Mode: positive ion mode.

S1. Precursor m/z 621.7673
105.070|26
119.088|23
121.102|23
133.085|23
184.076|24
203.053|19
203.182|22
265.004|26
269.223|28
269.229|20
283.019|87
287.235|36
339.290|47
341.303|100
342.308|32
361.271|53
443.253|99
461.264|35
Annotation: Low-mass fragments fit 121.102 C9H13+, 105.070 C8H9+. The spectrum may be mixed. Retention 912 s. CE 15.

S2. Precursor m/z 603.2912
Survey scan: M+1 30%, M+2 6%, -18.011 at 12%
105.070|14 <C8H9+>
119.086|18 <C9H11+>
131.086|13 <C10H11+>
133.102|21 <C10H13+>
155.010|52 <C3H8O5P+>
171.116|14
175.149|12 <C13H19+>
185.132|14 <C14H17+>
189.164|17 <C14H21+>
199.147|15
203.180|17 <C15H23+>
259.242|16 <C19H31+>
269.225|87 <C20H29+>
270.229|19
287.236|100 <C20H31O+>
288.241|15
361.272|39
441.240|13 <C23H38O6P+>
Annotation: Ion formula probably C29H48O11P+. Retention 879 s. CE 15.

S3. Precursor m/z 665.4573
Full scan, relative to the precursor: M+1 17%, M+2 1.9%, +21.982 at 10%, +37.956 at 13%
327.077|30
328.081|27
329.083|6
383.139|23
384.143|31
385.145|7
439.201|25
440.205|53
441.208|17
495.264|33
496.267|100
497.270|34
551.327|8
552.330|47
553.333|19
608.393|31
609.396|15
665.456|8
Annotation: Ion formula probably C42H64O4P+. The selected precursor is its M+2 isotope peak. Retention 909 s. CE 15.

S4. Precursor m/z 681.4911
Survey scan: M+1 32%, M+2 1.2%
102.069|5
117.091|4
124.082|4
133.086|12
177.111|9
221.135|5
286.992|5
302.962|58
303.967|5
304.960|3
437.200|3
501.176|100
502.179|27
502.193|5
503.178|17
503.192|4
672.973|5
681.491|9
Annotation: Likely siloxane background ion. This scan alone may not settle the call. Retention 926 s. CE 15.

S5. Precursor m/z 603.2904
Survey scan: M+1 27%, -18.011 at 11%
105.070|18 <C8H9+>
119.086|18 <C9H11+>
131.086|21 <C10H11+>
133.102|21 <C10H13+>
155.011|68 <C3H8O5P+>
171.117|22 <C13H15+>
175.149|15 <C13H19+>
185.132|18 <C14H17+>
189.164|22 <C14H21+>
199.148|19 <C15H19+>
203.179|18 <C15H23+>
245.228|14 <C18H29+>
269.226|94 <C20H29+>
270.229|17
287.236|100 <C20H31O+>
288.240|26
361.273|41 <C23H37O3+>
603.288|19 <C29H48O11P+ precursor>
Annotation: Ion formula probably C29H48O11P+. Retention 930 s. CE 15.

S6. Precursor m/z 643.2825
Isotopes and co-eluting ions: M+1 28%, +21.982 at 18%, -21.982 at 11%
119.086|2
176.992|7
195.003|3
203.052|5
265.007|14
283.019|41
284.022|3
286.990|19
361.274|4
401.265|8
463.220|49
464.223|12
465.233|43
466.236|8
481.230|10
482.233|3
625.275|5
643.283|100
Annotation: Ion formula C29H49NaO12P+; adduct and structure open. Retention 928 s. CE 15.

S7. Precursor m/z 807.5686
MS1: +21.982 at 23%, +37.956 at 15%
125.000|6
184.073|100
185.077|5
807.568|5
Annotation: Probably PC 38:6, C46H80NO8P, as [M+H]+. The selected precursor is its M+1 isotope peak. Retention 886 s. CE 15.

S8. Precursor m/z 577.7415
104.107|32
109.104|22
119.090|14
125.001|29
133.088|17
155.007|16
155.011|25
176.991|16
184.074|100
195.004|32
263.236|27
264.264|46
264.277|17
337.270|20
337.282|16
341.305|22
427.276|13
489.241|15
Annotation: Low-mass fragments fit 104.107 C5H14NO+. Possible markers: 104.107 (choline). The spectrum may be mixed. Retention 917 s. CE 15.

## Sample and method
Instrument: Waters SYNAPT G2-S
